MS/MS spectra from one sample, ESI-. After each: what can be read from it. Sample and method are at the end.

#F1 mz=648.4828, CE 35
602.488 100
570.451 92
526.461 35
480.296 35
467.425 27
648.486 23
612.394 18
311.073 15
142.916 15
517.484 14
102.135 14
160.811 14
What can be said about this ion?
Candidate ion formulas, none certain: C38H66NO7- (score 0.53, explains 74%). Under C38H66NO7-: assigned ions: 570.451 C36H60NO4-, 526.461 C35H60NO2-, 480.296 C26H42NO7-, 467.425 C33H55O-. RT 441 s.

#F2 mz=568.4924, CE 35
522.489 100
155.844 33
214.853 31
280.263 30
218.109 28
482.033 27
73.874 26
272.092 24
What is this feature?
Tentative composition C34H66NO5-. RT 441 s.

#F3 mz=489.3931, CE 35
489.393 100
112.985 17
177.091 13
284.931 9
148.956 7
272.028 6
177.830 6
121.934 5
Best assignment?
Ion formula C31H53O4-; adduct and structure open. This scan alone may not settle the call. RT 441 s.

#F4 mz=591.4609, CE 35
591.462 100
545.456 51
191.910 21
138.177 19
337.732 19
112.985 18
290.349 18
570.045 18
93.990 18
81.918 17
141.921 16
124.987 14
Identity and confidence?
Tentative composition C36H63O6-. RT 443 s.

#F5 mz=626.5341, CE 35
580.529 100 C36H70NO4-
580.260 6
267.233 6 C17H31O2-
499.307 5
360.909 5
516.336 5
239.237 5 C16H31O-
254.290 5
142.024 5
Which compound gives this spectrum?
Tentative composition C37H72NO6-. RT 443 s.

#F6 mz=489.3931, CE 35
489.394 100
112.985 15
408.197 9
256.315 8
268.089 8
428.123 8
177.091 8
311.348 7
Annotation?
Tentative composition C31H53O4-. This scan alone may not settle the call. RT 445 s.

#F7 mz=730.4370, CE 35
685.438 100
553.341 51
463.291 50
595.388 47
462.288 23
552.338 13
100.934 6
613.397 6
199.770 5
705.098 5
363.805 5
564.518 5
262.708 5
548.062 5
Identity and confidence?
Candidate ion formulas, none certain: C37H64NO13- (score 0.27, explains 72%). RT 445 s.

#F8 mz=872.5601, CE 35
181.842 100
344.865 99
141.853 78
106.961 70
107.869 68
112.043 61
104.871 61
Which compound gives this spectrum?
Tentative composition C44H84NNaO12P-. This ion alone may not settle the call. Much of the strong signal is not assigned to this ion. RT 446 s.

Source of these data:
Organism: Homo sapiens
Mass spectrometer: Obitrap ID-X Tribrid
Study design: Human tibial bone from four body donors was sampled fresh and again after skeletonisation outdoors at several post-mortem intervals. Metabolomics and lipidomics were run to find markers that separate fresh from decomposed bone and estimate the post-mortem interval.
Sample: decomposition stage: Skeletonised; time: 834 days post-mortem; material: tibial bone; clinical group: deceased body donor; method: HILIC, negative ESI, metabolomics
Data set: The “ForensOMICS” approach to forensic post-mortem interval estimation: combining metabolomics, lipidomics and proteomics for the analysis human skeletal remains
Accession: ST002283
